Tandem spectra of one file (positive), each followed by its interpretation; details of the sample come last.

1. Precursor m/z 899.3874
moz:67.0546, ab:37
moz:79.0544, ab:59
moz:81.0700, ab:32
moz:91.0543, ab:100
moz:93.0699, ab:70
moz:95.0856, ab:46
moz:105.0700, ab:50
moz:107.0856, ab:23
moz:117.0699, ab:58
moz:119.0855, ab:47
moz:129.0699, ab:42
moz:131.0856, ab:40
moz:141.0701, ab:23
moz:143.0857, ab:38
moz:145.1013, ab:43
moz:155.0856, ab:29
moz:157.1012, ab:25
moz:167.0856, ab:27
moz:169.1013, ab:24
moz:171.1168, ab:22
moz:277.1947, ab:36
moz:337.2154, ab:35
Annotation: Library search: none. No confident formula. Fragments with one fitting formula: 171.1168 C13H15+, 169.1013 C13H13+, 157.1012 C12H13+, 155.0856 C12H11+, 145.1013 C11H13+, 143.0857 C11H11+, 141.0701 C11H9+, 131.0856 C10H11+, 129.0699 C10H9+, 119.0855 C9H11+, 117.0699 C9H9+, 107.0856 C8H11+, 105.0700 C8H9+, 95.0856 C7H11+, 93.0699 C7H9+, 91.0543 C7H7+, 81.0700 C6H9+, 79.0544 C6H7+, 67.0546 C5H7+. Observed at 6.1 min.

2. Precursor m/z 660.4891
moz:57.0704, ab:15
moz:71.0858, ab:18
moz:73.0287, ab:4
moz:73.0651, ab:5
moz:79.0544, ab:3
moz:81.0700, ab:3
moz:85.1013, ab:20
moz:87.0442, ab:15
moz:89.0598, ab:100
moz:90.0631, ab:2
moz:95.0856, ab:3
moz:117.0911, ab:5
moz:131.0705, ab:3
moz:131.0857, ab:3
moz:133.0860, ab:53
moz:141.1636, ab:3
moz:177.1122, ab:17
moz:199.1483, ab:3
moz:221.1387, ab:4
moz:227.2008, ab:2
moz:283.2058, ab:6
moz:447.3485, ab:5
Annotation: Tentatively CCCCCCCCCCOCCOCCOCCOCCOCCOCCOCCOCCOCCOCCOCCO or a related isomer (C32H66O12, [M+NH4]+). Likely class: Organooxygen compounds. Confidence 0.60. Observed at 6.1 min.
Chance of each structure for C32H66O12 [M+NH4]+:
  CCCCCCCCCCOCCOCCOCCOCCOCCOCCOCCOCCOCCOCCOCCO (0.60)
  something else (0.40)
Peak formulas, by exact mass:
  57.0704: C4H9+
  71.0858: C5H11+
  73.0651: C4H9O+
  85.1013: C6H13+
  87.0442: C4H7O2+
  89.0598: C4H9O2+
  117.0911: C6H13O2+
  177.1122: C8H17O4+
  221.1387: C10H21O5+
  283.2058: C20H27O+

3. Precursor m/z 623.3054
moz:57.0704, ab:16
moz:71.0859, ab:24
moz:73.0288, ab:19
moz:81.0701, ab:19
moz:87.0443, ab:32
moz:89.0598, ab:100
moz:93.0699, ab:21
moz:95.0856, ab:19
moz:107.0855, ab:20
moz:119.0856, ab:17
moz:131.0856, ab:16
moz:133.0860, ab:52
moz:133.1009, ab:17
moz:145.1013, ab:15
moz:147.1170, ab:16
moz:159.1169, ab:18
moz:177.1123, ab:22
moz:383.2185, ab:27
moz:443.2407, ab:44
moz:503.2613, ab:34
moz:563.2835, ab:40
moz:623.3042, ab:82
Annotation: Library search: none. Tentative formulas, best first: C30H48NaO12+ 0.09. Mass differences fit C2H4O2 to 563.2835, C6H12O6 to 443.2407. Fragments with one fitting formula: 159.1169 C12H15+, 147.1170 C11H15+, 145.1013 C11H13+, 131.0856 C10H11+, 119.0856 C9H11+, 107.0855 C8H11+, 95.0856 C7H11+, 93.0699 C7H9+, 89.0598 C4H9O2+, 87.0443 C4H7O2+, 81.0701 C6H9+, 73.0288 C3H5O2+, 71.0859 C5H11+, 57.0704 C4H9+. Observed at 6.1 min.

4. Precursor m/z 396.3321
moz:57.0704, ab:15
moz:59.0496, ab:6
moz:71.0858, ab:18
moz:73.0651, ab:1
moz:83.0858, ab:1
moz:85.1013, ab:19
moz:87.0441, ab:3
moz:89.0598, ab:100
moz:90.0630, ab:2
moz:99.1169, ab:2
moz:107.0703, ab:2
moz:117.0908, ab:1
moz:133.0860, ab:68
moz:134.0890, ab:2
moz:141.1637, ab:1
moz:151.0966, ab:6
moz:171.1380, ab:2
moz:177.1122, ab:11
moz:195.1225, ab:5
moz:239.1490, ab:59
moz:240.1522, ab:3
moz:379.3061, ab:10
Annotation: Tentatively 2-[2-[2-[2-(2-decoxyethoxy)ethoxy]ethoxy]ethoxy]ethanol, CCCCCCCCCCOCCOCCOCCOCCOCCO or a related isomer (C20H42O6, [M+NH4]+). Likely class: Organooxygen compounds. Confidence 0.52. Observed at 6.1 min.
Chance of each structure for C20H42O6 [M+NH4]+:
  2-[2-[2-[2-(2-decoxyethoxy)ethoxy]ethoxy]ethoxy]ethanol, CCCCCCCCCCOCCOCCOCCOCCOCCO (0.52)
  CCCCC(C)CCCCOCCOCCOCCOCCOCCO (0.06)
  CCCCCCC(C)CCOCCOCCOCCOCCOCCO (0.05)
  CC(C)CCCCCCCOCCOCCOCCOCCOCCO (0.04)
  CCCCCC(C)CCCOCCOCCOCCOCCOCCO (0.04)
  something else (0.29)
Peak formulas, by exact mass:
  57.0704: C4H9+
  59.0496: C3H7O+
  71.0858: C5H11+
  85.1013: C6H13+
  89.0598: C4H9O2+
  151.0966: C6H15O4+
  177.1122: C8H17O4+
  195.1225: C8H19O5+
  239.1490: C10H23O6+
  379.3061: C20H43O6+ loss of NH3

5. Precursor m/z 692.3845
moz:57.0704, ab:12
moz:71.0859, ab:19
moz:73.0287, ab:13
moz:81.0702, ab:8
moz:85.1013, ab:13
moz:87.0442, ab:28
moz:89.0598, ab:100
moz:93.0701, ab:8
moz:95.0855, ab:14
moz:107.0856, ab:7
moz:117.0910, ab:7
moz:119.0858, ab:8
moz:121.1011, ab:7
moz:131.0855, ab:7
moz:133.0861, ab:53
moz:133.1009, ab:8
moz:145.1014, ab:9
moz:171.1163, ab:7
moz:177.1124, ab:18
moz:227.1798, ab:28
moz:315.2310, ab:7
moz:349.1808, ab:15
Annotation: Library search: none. Tentative formulas, best first: C33H58NO14+ 0.63. Top candidate: [M+NH4]+ of C33H54O14. Assuming C33H58NO14+: assigned ions: 349.1808 C23H25O3+, 315.2310 C21H31O2+, 227.1798 C17H23+, 177.1124 C8H17O4+, 171.1163 C13H15+, 145.1014 C11H13+, 131.0855 C10H11+, 121.1011 C9H13+, 119.0858 C9H11+, 117.0910 C6H13O2+, 107.0856 C8H11+, 95.0855 C7H11+, 93.0701 C7H9+, 89.0598 C4H9O2+, 87.0442 C4H7O2+, 85.1013 C6H13+, 81.0702 C6H9+, 73.0287 C3H5O2+, 71.0859 C5H11+, 57.0704 C4H9+. Observed at 6.1 min.

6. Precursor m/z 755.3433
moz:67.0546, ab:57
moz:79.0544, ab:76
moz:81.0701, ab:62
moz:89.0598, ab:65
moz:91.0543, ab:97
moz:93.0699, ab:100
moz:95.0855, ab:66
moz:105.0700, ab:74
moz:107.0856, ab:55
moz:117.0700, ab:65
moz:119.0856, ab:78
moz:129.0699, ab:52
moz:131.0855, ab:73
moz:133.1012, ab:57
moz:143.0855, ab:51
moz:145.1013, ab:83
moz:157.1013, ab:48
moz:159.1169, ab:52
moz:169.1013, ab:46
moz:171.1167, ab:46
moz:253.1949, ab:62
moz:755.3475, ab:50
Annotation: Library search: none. Tentative formulas, best first: C44H51O11+ 0.42. Fragments with one fitting formula: 171.1167 C13H15+, 169.1013 C13H13+, 159.1169 C12H15+, 157.1013 C12H13+, 145.1013 C11H13+, 143.0855 C11H11+, 131.0855 C10H11+, 129.0699 C10H9+, 119.0856 C9H11+, 117.0700 C9H9+, 107.0856 C8H11+, 105.0700 C8H9+, 95.0855 C7H11+, 93.0699 C7H9+, 91.0543 C7H7+, 89.0598 C4H9O2+, 81.0701 C6H9+, 79.0544 C6H7+, 67.0546 C5H7+. Observed at 6.1 min.

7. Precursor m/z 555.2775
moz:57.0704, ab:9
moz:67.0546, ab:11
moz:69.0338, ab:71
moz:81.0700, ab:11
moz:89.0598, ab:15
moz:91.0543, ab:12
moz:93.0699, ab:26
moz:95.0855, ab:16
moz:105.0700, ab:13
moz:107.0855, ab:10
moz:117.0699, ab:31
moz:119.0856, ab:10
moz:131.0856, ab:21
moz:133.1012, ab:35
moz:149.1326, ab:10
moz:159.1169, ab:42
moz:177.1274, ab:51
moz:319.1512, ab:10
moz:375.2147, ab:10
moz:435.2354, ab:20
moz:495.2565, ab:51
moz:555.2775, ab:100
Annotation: Tentative composition C26H44NaO11+. Another ion of the same compound would help confirm this. Confidence 0.89. Observed at 6.1 min.
Peak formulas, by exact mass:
  57.0704: C4H9+
  67.0546: C5H7+
  69.0338: C4H5O+
  81.0700: C6H9+
  89.0598: C4H9O2+
  91.0543: C7H7+
  93.0699: C7H9+
  95.0855: C7H11+
  105.0700: C8H9+
  107.0855: C8H11+
  117.0699: C9H9+
  119.0856: C9H11+
  131.0856: C10H11+
  149.1326: C11H17+
  159.1169: C12H15+
  177.1274: C12H17O+
  319.1512: C16H24NaO5+
  375.2147: C20H32NaO5+
  435.2354: C22H36NaO7+
  495.2565: C24H40NaO9+ loss of C2H4O2
  555.2775: C26H44NaO11+ (precursor)

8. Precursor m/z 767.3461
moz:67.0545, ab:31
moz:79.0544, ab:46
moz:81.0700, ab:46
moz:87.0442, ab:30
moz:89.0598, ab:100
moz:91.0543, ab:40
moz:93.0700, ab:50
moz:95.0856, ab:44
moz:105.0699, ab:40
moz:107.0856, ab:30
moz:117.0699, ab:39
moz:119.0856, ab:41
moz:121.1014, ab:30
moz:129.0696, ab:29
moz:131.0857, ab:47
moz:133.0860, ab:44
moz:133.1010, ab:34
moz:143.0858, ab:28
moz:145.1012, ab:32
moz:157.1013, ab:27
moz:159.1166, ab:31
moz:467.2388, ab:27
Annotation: Tentative composition C36H56NaO16+. Another ion of the same compound would help confirm this. Confidence 0.72. Observed at 6.1 min.
Peak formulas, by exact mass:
  67.0545: C5H7+
  79.0544: C6H7+
  81.0700: C6H9+
  87.0442: C4H7O2+
  89.0598: C4H9O2+
  91.0543: C7H7+
  93.0700: C7H9+
  95.0856: C7H11+
  105.0699: C8H9+
  107.0856: C8H11+
  117.0699: C9H9+
  119.0856: C9H11+
  121.1014: C9H13+
  129.0696: C10H9+
  131.0857: C10H11+
  143.0858: C11H11+
  145.1012: C11H13+
  157.1013: C12H13+
  159.1166: C12H15+
  467.2388: C26H36NaO6+

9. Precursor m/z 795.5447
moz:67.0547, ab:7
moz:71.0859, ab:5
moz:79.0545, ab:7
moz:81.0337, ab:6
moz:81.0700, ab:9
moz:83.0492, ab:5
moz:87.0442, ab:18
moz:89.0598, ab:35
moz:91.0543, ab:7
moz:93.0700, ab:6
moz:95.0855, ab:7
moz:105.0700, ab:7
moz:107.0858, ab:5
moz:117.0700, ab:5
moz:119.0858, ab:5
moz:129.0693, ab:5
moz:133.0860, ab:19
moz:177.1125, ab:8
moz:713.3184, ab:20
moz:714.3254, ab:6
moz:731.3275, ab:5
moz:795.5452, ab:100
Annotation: [M+Na]+ of C39H80O14, probably CC(O)COC(C)COC(C)COC(C)COC(C)COC(C)COC(C)COC(C)COC(C)COC(C)COC(C)COC(C)COC(C)CO. Likely class: Organooxygen compounds. Another ion of the same compound would help confirm this. Confidence 0.72. Observed at 6.1 min.
Peak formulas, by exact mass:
  67.0547: C5H7+
  71.0859: C5H11+
  79.0545: C6H7+
  81.0337: C5H5O+
  81.0700: C6H9+
  83.0492: C5H7O+
  87.0442: C4H7O2+
  89.0598: C4H9O2+ (*COC(C)CO)
  91.0543: C7H7+
  93.0700: C7H9+
  95.0855: C7H11+
  105.0700: C8H9+
  107.0858: C8H11+
  117.0700: C9H9+
  119.0858: C9H11+
  129.0693: C10H9+
  177.1125: C8H17O4+
  795.5452: C39H80NaO14+ (precursor)

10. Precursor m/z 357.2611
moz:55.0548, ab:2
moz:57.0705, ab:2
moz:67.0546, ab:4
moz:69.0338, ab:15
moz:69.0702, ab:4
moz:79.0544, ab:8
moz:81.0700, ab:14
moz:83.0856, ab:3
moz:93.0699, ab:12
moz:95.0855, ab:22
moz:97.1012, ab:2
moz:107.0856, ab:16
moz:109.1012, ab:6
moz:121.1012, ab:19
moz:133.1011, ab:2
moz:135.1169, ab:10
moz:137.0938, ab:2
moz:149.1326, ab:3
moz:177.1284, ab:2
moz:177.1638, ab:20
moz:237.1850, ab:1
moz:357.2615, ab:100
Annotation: Tentatively 2-[2-[2-(2-decoxyethoxy)ethoxy]ethoxy]ethanol, CCCCCCCCCCOCCOCCOCCOCCO or a related isomer (C18H38O5, [M+Na]+). Likely class: Organooxygen compounds. Another ion of the same compound would help confirm this. Confidence 0.61. Observed at 6.1 min.
Peak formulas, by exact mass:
  55.0548: C4H7+
  57.0705: C4H9+
  67.0546: C5H7+
  69.0338: C4H5O+
  69.0702: C5H9+
  79.0544: C6H7+
  81.0700: C6H9+
  83.0856: C6H11+
  93.0699: C7H9+
  95.0855: C7H11+
  97.1012: C7H13+
  107.0856: C8H11+
  109.1012: C8H13+
  121.1012: C9H13+
  135.1169: C10H15+
  137.0938: C7H14NaO+
  149.1326: C11H17+
  177.1284: C12H17O+
  177.1638: C13H21+
  237.1850: C15H25O2+
  357.2615: C18H38NaO5+ (precursor)

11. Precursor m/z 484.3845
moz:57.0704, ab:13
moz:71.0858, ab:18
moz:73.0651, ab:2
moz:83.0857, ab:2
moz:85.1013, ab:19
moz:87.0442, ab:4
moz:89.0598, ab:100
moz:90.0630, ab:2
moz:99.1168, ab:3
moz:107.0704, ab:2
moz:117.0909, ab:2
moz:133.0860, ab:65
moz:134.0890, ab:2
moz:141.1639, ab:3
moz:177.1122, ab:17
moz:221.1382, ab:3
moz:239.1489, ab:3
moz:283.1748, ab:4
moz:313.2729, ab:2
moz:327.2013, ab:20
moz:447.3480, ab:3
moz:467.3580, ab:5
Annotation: Tentatively CCCCCCCCCCOCCOCCOCCOCCOCCOCCOCCO or a related isomer (C24H50O8, [M+NH4]+). Likely class: Organooxygen compounds. Confidence 0.68. Observed at 6.1 min.
Chance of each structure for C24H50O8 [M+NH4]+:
  CCCCCCCCCCOCCOCCOCCOCCOCCOCCOCCO (0.68)
  something else (0.32)
Peak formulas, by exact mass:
  57.0704: C4H9+
  71.0858: C5H11+
  85.1013: C6H13+
  87.0442: C4H7O2+
  89.0598: C4H9O2+
  177.1122: C8H17O4+
  327.2013: C14H31O8+
  467.3580: C24H51O8+ loss of NH3

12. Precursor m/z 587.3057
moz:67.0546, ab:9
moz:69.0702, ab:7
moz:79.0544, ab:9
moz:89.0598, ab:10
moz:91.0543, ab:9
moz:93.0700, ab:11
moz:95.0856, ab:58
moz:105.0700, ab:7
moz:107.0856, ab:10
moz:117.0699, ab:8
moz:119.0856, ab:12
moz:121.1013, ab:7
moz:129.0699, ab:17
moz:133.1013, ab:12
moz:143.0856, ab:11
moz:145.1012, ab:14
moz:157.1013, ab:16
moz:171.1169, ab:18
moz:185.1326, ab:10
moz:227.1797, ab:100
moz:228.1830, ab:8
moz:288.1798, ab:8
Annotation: Tentative composition C29H47O12+. Confidence 0.59. Observed at 6.1 min.
Peak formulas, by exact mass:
  67.0546: C5H7+
  69.0702: C5H9+
  79.0544: C6H7+
  89.0598: C4H9O2+
  91.0543: C7H7+
  93.0700: C7H9+
  95.0856: C7H11+
  105.0700: C8H9+
  107.0856: C8H11+
  117.0699: C9H9+
  119.0856: C9H11+
  121.1013: C9H13+
  129.0699: C10H9+
  143.0856: C11H11+
  145.1012: C11H13+
  157.1013: C12H13+
  171.1169: C13H15+
  185.1326: C14H17+
  227.1797: C17H23+

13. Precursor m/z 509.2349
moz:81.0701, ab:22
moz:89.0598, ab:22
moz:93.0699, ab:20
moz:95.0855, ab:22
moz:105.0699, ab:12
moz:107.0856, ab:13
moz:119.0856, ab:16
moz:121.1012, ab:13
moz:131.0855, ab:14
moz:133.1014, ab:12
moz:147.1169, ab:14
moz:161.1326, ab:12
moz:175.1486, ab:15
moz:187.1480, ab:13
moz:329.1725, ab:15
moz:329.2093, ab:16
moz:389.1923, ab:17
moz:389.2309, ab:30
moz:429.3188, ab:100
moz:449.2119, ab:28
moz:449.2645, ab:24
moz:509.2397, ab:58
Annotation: C24H38NaO10+; most likely C24H38O10 as [M+Na]+. No structure assigned. Confidence 0.83. Observed at 6.1 min.
Peak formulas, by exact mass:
  81.0701: C6H9+
  89.0598: C4H9O2+
  93.0699: C7H9+
  95.0855: C7H11+
  105.0699: C8H9+
  107.0856: C8H11+
  119.0856: C9H11+
  121.1012: C9H13+
  131.0855: C10H11+
  147.1169: C11H15+
  161.1326: C12H17+
  175.1486: C13H19+
  187.1480: C14H19+
  329.1725: C18H26NaO4+
  329.2093: C19H30NaO3+
  389.1923: C20H30NaO6+
  509.2397: C24H38NaO10+ (precursor)

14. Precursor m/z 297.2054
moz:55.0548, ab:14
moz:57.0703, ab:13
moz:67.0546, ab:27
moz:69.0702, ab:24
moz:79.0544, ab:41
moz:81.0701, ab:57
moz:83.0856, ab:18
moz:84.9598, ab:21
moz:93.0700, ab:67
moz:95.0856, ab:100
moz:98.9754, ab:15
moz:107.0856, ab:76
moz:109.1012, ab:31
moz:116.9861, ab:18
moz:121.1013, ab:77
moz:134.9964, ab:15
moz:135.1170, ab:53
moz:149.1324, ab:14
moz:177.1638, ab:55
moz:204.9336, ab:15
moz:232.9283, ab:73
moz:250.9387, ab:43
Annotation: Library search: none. Tentative formulas, best first: C17H29O4+ 0.53. Top candidate: [M+H]+ of C17H28O4. Assuming C17H29O4+: peaks explained: 177.1638 C13H21+, 149.1324 C11H17+, 135.1170 C10H15+, 121.1013 C9H13+, 109.1012 C8H13+, 107.0856 C8H11+, 95.0856 C7H11+, 93.0700 C7H9+, 83.0856 C6H11+, 81.0701 C6H9+, 79.0544 C6H7+, 69.0702 C5H9+, 67.0546 C5H7+, 57.0703 C4H9+, 55.0548 C4H7+. Observed at 6.1 min.

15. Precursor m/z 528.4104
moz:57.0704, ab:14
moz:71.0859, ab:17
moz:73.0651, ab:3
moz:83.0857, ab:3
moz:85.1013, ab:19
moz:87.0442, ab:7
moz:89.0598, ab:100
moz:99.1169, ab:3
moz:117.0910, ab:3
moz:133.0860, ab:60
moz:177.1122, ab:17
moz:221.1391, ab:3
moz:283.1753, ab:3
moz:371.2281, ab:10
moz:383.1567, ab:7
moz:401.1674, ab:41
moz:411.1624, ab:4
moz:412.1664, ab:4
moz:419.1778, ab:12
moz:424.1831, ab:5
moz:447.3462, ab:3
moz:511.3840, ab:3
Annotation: Tentatively CCCCCCCCCCOCCOCCOCCOCCOCCOCCOCCOCCO or a related isomer (C26H54O9, [M+NH4]+). Likely class: Organooxygen compounds. Confidence 0.68. Observed at 6.1 min.
Chance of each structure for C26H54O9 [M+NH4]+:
  CCCCCCCCCCOCCOCCOCCOCCOCCOCCOCCOCCO (0.68)
  something else (0.32)
Peak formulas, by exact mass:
  57.0704: C4H9+
  71.0859: C5H11+
  85.1013: C6H13+
  87.0442: C4H7O2+
  89.0598: C4H9O2+
  177.1122: C8H17O4+
  371.2281: C16H35O9+

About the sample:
Sample origin: Homo sapiens
Instrument: Q Exactive
Study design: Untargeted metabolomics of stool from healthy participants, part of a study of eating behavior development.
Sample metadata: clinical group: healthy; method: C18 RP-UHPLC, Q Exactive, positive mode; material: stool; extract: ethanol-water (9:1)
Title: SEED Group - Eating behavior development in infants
